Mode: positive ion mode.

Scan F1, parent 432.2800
<peak mz="89.0597" i="100"/> "C4H9O2+", <peak mz="133.0859" i="63"/> "C6H13O3+", <peak mz="177.1119" i="18"/> "C8H17O4+", <peak mz="415.2537" i="12"/> "C18H39O10+ (loss of NH3)", <peak mz="87.0441" i="7"/> "C4H7O2+", <peak mz="72.0813" i="6"/>, <peak mz="86.0967" i="6"/>
Call: [M+NH4]+ of C18H38O10, probably Nonaethylene glycol, OCCOCCOCCOCCOCCOCCOCCOCCOCCO. Class: Organooxygen compounds. tR 66 s.
Structure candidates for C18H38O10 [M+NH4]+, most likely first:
  Nonaethylene glycol, OCCOCCOCCOCCOCCOCCOCCOCCOCCO 88%
  other 12%

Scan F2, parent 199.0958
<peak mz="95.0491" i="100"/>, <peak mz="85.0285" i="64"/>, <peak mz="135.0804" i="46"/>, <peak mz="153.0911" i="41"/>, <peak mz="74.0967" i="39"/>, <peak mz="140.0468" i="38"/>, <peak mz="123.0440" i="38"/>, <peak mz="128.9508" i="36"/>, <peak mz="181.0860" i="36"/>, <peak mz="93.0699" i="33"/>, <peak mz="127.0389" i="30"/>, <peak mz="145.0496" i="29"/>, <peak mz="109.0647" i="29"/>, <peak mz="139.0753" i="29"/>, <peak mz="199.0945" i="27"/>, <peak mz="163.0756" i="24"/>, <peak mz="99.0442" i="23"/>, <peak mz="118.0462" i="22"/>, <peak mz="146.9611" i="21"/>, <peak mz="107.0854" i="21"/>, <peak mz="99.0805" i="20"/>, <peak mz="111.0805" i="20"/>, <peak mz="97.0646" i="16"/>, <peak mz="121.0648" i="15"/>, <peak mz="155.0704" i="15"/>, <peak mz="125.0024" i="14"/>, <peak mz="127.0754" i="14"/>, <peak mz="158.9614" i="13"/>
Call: Mass differences fit H2O to 181.0860, CH2O2 to 153.0911, C2H4O2 to 139.0753, CH2O2 + H2O to 135.0804. By mass alone: 107.0854 C8H11+, 93.0699 C7H9+, 85.0285 C4H5O2+. No formula scored well. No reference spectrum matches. tR 55 s.

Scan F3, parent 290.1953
<peak mz="139.0390" i="100"/> "C7H7O3+ (loss of C7H21NO2)", <peak mz="123.0440" i="46"/> "C7H7O2+ (loss of C7H21NO3)", <peak mz="147.0444" i="18"/> "C9H7O2+ (loss of C5H21NO3)", <peak mz="165.0545" i="15"/>, <peak mz="151.0753" i="10"/> "C9H11O2+ (loss of C5H17NO3)", <peak mz="86.0964" i="9"/> "C5H12N+", <peak mz="207.0653" i="9"/>, <peak mz="84.0809" i="9"/> "C5H10N+", <peak mz="95.0491" i="8"/> "C6H7O+ (loss of C8H21NO4)", <peak mz="130.0860" i="7"/> "C6H12NO2+ (loss of C8H16O3)", <peak mz="237.1120" i="7"/>, <peak mz="72.0810" i="4"/> "C4H10N+", <peak mz="97.0649" i="4"/> "C6H9O+ (loss of C8H19NO4)", <peak mz="209.1172" i="4"/>, <peak mz="120.0810" i="4"/>, <peak mz="70.0656" i="4"/>, <peak mz="259.1139" i="3"/>, <peak mz="227.1282" i="3"/>, <peak mz="111.0438" i="3"/>, <peak mz="290.1951" i="3"/> "C14H28NO5+ precursor", <peak mz="109.0643" i="3"/>, <peak mz="161.0595" i="3"/>
Call: Best ion formula, uncertain: C14H28NO5+. A better scan would help confirm this. tR 67 s.

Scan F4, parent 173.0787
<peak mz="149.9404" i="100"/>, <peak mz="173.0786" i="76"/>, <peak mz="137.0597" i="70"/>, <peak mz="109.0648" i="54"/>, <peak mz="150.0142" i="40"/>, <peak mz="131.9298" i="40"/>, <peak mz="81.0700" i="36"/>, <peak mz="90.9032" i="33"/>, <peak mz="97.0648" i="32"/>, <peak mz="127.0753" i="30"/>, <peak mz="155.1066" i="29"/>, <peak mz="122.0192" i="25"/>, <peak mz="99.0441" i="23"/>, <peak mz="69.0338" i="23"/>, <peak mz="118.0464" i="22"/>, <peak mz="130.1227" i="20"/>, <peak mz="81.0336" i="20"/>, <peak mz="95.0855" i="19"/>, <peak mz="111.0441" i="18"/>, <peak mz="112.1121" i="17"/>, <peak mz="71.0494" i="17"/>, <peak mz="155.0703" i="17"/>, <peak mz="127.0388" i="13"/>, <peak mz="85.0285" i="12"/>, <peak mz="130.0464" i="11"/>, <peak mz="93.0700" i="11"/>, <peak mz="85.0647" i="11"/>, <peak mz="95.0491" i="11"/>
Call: Best ion formula, uncertain: C6H14NaO4+. A better scan would help confirm this. Some main peaks are unassigned, so the spectrum may be mixed. tR 62 s.

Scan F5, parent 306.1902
<peak mz="100.0757" i="100"/> "C5H10NO+", <peak mz="146.0811" i="72"/> "C6H12NO3+ (loss of C8H16O3)", <peak mz="87.0442" i="68"/> "C4H7O2+", <peak mz="116.0707" i="50"/> "C5H10NO2+ (loss of C9H18O4)", <peak mz="207.1381" i="48"/> "C13H19O2+ (loss of CH9NO4)", <peak mz="70.0656" i="42"/> "C4H8N+", <peak mz="153.0912" i="41"/> "C9H13O2+ (loss of C5H15NO4)", <peak mz="99.0442" i="38"/> "C5H7O2+", <peak mz="225.1488" i="38"/> "C13H21O3+ (loss of CH7NO3)", <peak mz="86.0966" i="36"/> "C5H12N+", <peak mz="149.0963" i="26"/> "C10H13O+ (loss of C4H15NO5)", <peak mz="102.0915" i="25"/> "C5H12NO+", <peak mz="72.0812" i="15"/> "C4H10N+", <peak mz="127.0388" i="14"/> "C6H7O3+ (loss of C8H21NO3)", <peak mz="84.0810" i="14"/> "C5H10N+", <peak mz="167.1062" i="13"/> "C10H15O2+ (loss of C4H13NO4)", <peak mz="120.0809" i="13"/> "C8H10N+ (loss of C6H18O6)", <peak mz="259.1647" i="12"/>, <peak mz="125.0960" i="11"/> "C8H13O+ (loss of C6H15NO5)", <peak mz="132.1024" i="10"/> "C6H14NO2+ (loss of C8H14O4)", <peak mz="127.0754" i="9"/> "C7H11O2+ (loss of C7H17NO4)", <peak mz="123.0444" i="9"/> "C7H7O2+ (loss of C7H21NO4)", <peak mz="95.0493" i="9"/> "C6H7O+", <peak mz="225.1120" i="9"/> "C12H17O4+ (loss of C2H11NO2)", <peak mz="71.0494" i="9"/> "C4H7O+", <peak mz="147.0832" i="9"/>, <peak mz="131.0704" i="8"/> "C6H11O3+ (loss of C8H17NO3)", <peak mz="110.0720" i="8"/>
Call: Best ion formula, uncertain: C14H28NO6+. tR 66 s.
Structure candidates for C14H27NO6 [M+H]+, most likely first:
  amiprilose, CN(C)CCCOC1C(C(O)CO)OC2OC(C)(C)OC21 26%
  CCOC(=O)CN1CCOCCOCCOCCOCC1 3%
  other 71%

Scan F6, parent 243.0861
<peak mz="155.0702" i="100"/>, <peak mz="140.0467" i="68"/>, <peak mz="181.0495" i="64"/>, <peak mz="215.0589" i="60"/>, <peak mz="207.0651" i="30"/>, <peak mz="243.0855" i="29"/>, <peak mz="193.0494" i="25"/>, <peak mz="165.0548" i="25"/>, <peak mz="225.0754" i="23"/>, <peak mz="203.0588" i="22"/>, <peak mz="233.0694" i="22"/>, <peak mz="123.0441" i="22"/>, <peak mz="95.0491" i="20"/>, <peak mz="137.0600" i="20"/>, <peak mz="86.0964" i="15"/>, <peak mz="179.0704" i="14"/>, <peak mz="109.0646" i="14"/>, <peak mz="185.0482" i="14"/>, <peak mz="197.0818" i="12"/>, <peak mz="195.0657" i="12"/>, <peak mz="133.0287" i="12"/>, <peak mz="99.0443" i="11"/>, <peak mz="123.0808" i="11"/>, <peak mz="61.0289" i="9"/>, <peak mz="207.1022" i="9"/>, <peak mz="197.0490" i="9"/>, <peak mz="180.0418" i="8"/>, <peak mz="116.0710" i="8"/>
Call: Mass differences fit H2O to 225.0754, 2 H2O to 207.0651, CH2O2 to 197.0818, CH2O2 + H2O to 179.0704. By mass alone: 123.0808 C8H11O+, 99.0443 C5H7O2+, 61.0289 C2H5O2+. No formula scored well. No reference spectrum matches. tR 65 s.

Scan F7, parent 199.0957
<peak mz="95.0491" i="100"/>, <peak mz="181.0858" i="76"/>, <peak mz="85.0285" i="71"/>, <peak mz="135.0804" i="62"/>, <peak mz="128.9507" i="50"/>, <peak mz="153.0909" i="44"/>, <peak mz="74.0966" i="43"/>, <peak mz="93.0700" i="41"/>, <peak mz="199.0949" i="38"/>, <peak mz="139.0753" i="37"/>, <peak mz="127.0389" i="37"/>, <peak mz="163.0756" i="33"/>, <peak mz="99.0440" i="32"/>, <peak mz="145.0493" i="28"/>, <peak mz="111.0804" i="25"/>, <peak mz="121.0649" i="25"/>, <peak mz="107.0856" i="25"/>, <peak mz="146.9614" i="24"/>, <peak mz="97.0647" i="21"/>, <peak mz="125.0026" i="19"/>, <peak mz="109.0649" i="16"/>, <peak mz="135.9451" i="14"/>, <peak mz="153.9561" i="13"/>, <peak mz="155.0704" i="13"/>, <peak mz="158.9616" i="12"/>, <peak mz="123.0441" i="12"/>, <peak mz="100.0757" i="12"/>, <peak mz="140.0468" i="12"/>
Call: Mass differences fit H2O to 181.0858, CH2O2 to 153.0909, C2H4O2 to 139.0753, CH2O2 + H2O to 135.0804. By mass alone: 107.0856 C8H11+, 93.0700 C7H9+, 85.0285 C4H5O2+. No formula scored well. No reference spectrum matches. tR 68 s.

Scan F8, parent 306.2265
<peak mz="87.0441" i="100"/> "C4H7O2+", <peak mz="153.0909" i="67"/> "C9H13O2+ (loss of C6H19NO3)", <peak mz="95.0488" i="54"/> "C6H7O+", <peak mz="207.1385" i="46"/> "C13H19O2+ (loss of C2H13NO3)", <peak mz="99.0443" i="36"/> "C5H7O2+", <peak mz="225.1493" i="33"/> "C13H21O3+ (loss of C2H11NO2)", <peak mz="70.0657" i="28"/> "C4H8N+", <peak mz="102.0915" i="25"/> "C5H12NO+", <peak mz="149.0965" i="25"/> "C10H13O+ (loss of C5H19NO4)", <peak mz="109.0652" i="24"/> "C7H9O+ (loss of C8H23NO4)", <peak mz="207.1033" i="21"/>, <peak mz="225.1130" i="13"/>, <peak mz="113.0599" i="13"/> "C6H9O2+ (loss of C9H23NO3)", <peak mz="86.0966" i="13"/> "C5H12N+", <peak mz="123.0447" i="12"/> "C7H7O2+ (loss of C8H25NO3)", <peak mz="127.0394" i="12"/> "C6H7O3+ (loss of C9H25NO2)", <peak mz="72.0813" i="12"/> "C4H10N+", <peak mz="123.0806" i="10"/> "C8H11O+ (loss of C7H21NO4)", <peak mz="83.0493" i="10"/> "C5H7O+", <peak mz="116.0710" i="10"/> "C5H10NO2+ (loss of C10H22O3)", <peak mz="120.0812" i="10"/> "C8H10N+ (loss of C7H22O5)", <peak mz="125.0597" i="9"/> "C7H9O2+ (loss of C8H23NO3)", <peak mz="74.0973" i="9"/> "C4H12N+", <peak mz="167.1072" i="9"/> "C10H15O2+ (loss of C5H17NO3)", <peak mz="253.1079" i="9"/>, <peak mz="107.0859" i="9"/> "C8H11+ (loss of C7H21NO5)", <peak mz="100.0759" i="8"/> "C5H10NO+", <peak mz="109.1011" i="8"/> "C8H13+ (loss of C7H19NO5)"
Call: Best ion formula, uncertain: C15H32NO5+. This ion alone may not settle the call. tR 69 s.

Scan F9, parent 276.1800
<peak mz="159.0916" i="100"/>, <peak mz="259.1074" i="98"/>, <peak mz="206.1174" i="81"/> "C12H16NO2+ (loss of CH10O3)", <peak mz="144.0808" i="72"/> "C10H10N+ (loss of C3H16O5)", <peak mz="86.0965" i="60"/> "C5H12N+ (loss of C8H14O5)", <peak mz="217.0746" i="53"/>, <peak mz="59.0495" i="52"/> "C3H7O+", <peak mz="199.0646" i="35"/>, <peak mz="132.0807" i="34"/> "C9H10N+ (loss of C4H16O5)", <peak mz="120.0806" i="34"/> "C8H10N+ (loss of C5H16O5)", <peak mz="162.0761" i="31"/> "C6H12NO4+ (loss of C7H14O)", <peak mz="241.1075" i="28"/>, <peak mz="84.0445" i="28"/> "C4H6NO+ (loss of C9H20O4)", <peak mz="170.0599" i="26"/>, <peak mz="195.1015" i="26"/> "C11H15O3+ (loss of C2H11NO2)", <peak mz="72.0812" i="25"/> "C4H10N+", <peak mz="125.0962" i="20"/> "C8H13O+ (loss of C5H13NO4)", <peak mz="130.0497" i="18"/> "C5H8NO3+ (loss of C8H18O2)", <peak mz="223.0972" i="13"/>, <peak mz="84.0808" i="13"/> "C5H10N+ (loss of C8H16O5)", <peak mz="116.0706" i="13"/> "C5H10NO2+ (loss of C8H16O3)", <peak mz="177.0914" i="13"/> "C11H13O2+ (loss of C2H13NO3)", <peak mz="70.0655" i="12"/> "C4H8N+", <peak mz="235.0403" i="12"/>, <peak mz="258.1712" i="12"/> "C13H24NO4+ (loss of H2O)", <peak mz="144.0659" i="11"/> "C6H10NO3+ (loss of C7H16O2)", <peak mz="99.0439" i="10"/> "C5H7O2+ (loss of C8H19NO3)", <peak mz="107.0492" i="10"/> "C7H7O+ (loss of C6H19NO4)"
Call: Best ion formula, uncertain: C13H26NO5+. A better scan would help confirm this. tR 58 s.

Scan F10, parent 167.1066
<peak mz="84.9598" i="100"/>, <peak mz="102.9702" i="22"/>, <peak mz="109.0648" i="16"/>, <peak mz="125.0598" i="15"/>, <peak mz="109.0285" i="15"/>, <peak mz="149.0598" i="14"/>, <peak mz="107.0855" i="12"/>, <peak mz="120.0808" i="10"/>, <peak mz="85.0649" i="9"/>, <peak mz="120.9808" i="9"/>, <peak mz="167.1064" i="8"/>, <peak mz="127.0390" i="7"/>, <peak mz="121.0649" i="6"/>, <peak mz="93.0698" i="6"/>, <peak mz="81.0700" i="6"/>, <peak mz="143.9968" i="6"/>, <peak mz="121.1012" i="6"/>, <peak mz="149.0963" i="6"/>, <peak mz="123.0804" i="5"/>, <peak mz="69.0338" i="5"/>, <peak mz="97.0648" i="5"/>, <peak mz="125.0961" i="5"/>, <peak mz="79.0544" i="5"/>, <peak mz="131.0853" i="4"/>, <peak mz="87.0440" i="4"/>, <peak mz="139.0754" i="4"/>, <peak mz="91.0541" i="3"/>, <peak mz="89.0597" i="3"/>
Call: Mass differences fit C3H6 to 125.0598, C2H4O2 to 107.0855. By mass alone: 121.1012 C9H13+, 120.0808 C8H10N+, 107.0855 C8H11+, 93.0698 C7H9+, 81.0700 C6H9+, 69.0338 C4H5O+. No formula scored well. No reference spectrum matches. tR 56 s.

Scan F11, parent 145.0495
<peak mz="99.0440" i="100"/> "C5H7O2+ (loss of CH2O2)", <peak mz="84.9598" i="31"/>, <peak mz="71.0494" i="30"/> "C4H7O+ (loss of C2H2O3)", <peak mz="127.0390" i="29"/> "C6H7O3+ (loss of H2O)", <peak mz="145.0495" i="24"/> "C6H9O4+ precursor", <peak mz="85.0285" i="23"/> "C4H5O2+ (loss of C2H4O2)", <peak mz="122.0192" i="19"/>, <peak mz="69.0338" i="18"/> "C4H5O+ (loss of C2H4O3)", <peak mz="97.0284" i="12"/> "C5H5O2+ (loss of CH4O2)", <peak mz="81.0336" i="12"/> "C5H5O+ (loss of CH2O2 + H2O)", <peak mz="102.9702" i="7"/>, <peak mz="55.0183" i="7"/> "C3H3O+ (loss of C3H6O3)", <peak mz="57.0339" i="6"/> "C3H5O+ (loss of C3H4O3)", <peak mz="109.0284" i="4"/> "C6H5O2+ (loss of 2 H2O)", <peak mz="83.0128" i="4"/>
Call: Best ion formula, uncertain: C6H9O4+. tR 62 s.

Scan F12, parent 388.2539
<peak mz="89.0597" i="100"/> "C4H9O2+", <peak mz="133.0859" i="57"/> "C6H13O3+", <peak mz="371.2273" i="21"/> "C16H35O9+ (loss of NH3)", <peak mz="177.1120" i="16"/> "C8H17O4+", <peak mz="72.0810" i="10"/>, <peak mz="87.0441" i="6"/> "C4H7O2+", <peak mz="86.0965" i="6"/>
Call: [M+NH4]+ of C16H34O9, probably Octaethylene glycol, OCCOCCOCCOCCOCCOCCOCCOCCO. Class: Organooxygen compounds. tR 65 s.
Structure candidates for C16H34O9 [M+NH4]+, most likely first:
  Octaethylene glycol, OCCOCCOCCOCCOCCOCCOCCOCCO 90%
  other 10%

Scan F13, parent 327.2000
<peak mz="89.0597" i="100"/> "C4H9O2+", <peak mz="133.0859" i="57"/> "C6H13O3+ (loss of C8H18O5)", <peak mz="283.1745" i="11"/> "C12H27O7+ (loss of C2H4O)", <peak mz="177.1122" i="10"/> "C8H17O4+ (loss of C6H14O4)", <peak mz="73.0286" i="10"/> "C3H5O2+", <peak mz="87.0441" i="6"/> "C4H7O2+", <peak mz="70.0653" i="4"/>, <peak mz="327.2015" i="4"/> "C14H31O8+ precursor"
Call: [M+H]+ of C14H30O8, probably heptaethylene glycol, OCCOCCOCCOCCOCCOCCOCCO. Class: Organooxygen compounds. tR 70 s.
Structure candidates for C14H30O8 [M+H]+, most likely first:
  heptaethylene glycol, OCCOCCOCCOCCOCCOCCOCCO 74%
  other 26%

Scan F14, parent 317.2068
<peak mz="84.0808" i="100"/> "C5H10N+", <peak mz="186.0762" i="29"/> "C8H12NO4+ (loss of C7H17NO)", <peak mz="130.0863" i="28"/> "C6H12NO2+ (loss of C9H17NO3)", <peak mz="147.1127" i="28"/> "C6H15N2O2+ (loss of C9H14O3)", <peak mz="317.2071" i="22"/> "C15H29N2O5+ precursor", <peak mz="142.0862" i="19"/> "C7H12NO2+ (loss of C8H17NO3)", <peak mz="116.0707" i="16"/> "C5H10NO2+", <peak mz="128.0703" i="12"/> "C6H10NO2+ (loss of C9H19NO3)", <peak mz="173.1285" i="11"/> "C8H17N2O2+ (loss of C7H12O3)", <peak mz="70.0654" i="11"/> "C4H8N+", <peak mz="86.0966" i="11"/> "C5H12N+", <peak mz="72.0811" i="9"/> "C4H10N+", <peak mz="129.1024" i="9"/> "C6H13N2O+ (loss of C9H16O4)", <peak mz="140.0707" i="7"/> "C7H10NO2+ (loss of C8H19NO3)", <peak mz="201.1237" i="6"/> "C9H17N2O3+ (loss of C6H12O2)", <peak mz="254.1757" i="5"/> "C14H24NO3+ (loss of CH5NO2)", <peak mz="158.0815" i="4"/> "C7H12NO3+ (loss of C8H17NO2)", <peak mz="170.0608" i="4"/> "C11H8NO+ (loss of C4H21NO4)", <peak mz="87.0446" i="4"/> "C4H7O2+", <peak mz="203.1031" i="4"/> "C8H15N2O4+ (loss of C7H14O)", <peak mz="98.0967" i="4"/> "C6H12N+", <peak mz="219.1350" i="4"/>, <peak mz="74.0605" i="3"/>, <peak mz="128.1073" i="3"/>
Call: Ion C15H29N2O5+, likely [M+H]+ of C15H28N2O5; structure open. Class: Carboxylic acids and derivatives. tR 61 s.
Structure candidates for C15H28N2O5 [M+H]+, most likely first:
  9-[[(5S)-5-amino-5-carboxypentyl]amino]-9-oxononanoic acid, NC(CCCCNC(=O)CCCCCCCC(=O)O)C(=O)O 13%
  9-[[(1S)-5-amino-1-carboxypentyl]amino]-9-oxononanoic acid, NCCCCC(NC(=O)CCCCCCCC(=O)O)C(=O)O (in silico) 4%
  other 83%

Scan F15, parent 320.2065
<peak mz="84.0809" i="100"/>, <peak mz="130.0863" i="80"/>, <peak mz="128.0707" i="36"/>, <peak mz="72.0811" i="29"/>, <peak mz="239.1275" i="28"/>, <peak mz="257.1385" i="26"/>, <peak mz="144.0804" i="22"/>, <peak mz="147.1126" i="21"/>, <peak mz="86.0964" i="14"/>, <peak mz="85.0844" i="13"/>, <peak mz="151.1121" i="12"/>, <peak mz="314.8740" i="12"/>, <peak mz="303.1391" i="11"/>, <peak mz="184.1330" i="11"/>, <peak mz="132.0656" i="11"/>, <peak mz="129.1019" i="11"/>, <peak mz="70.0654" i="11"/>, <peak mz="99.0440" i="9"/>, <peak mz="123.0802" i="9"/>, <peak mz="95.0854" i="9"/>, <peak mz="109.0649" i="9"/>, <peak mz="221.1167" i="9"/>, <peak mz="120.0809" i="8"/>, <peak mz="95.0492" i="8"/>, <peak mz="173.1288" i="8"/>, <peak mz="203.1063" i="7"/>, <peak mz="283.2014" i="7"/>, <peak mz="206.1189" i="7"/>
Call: By mass alone: 151.1121 C10H15O+, 147.1126 C6H15N2O2+, 132.0656 C5H10NO3+, 120.0809 C8H10N+, 95.0854 C7H11+, 86.0964 C5H12N+, 84.0809 C5H10N+, 72.0811 C4H10N+, 70.0654 C4H8N+. Often a marker: 84.0809 (lysine or pipecolate immonium); isomers are possible. Tentative formulas, best first: C15H30NO6+ 0.43. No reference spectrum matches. tR 69 s.

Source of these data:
Source given for the study: environmental samples
MS platform: Q Exactive
Study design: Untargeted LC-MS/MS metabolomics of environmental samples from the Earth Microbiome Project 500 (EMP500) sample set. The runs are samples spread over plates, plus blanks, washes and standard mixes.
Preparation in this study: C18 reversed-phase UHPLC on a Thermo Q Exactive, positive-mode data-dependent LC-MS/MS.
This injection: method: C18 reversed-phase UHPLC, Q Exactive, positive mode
Data set: EMP 500 Metabolomics
Tags: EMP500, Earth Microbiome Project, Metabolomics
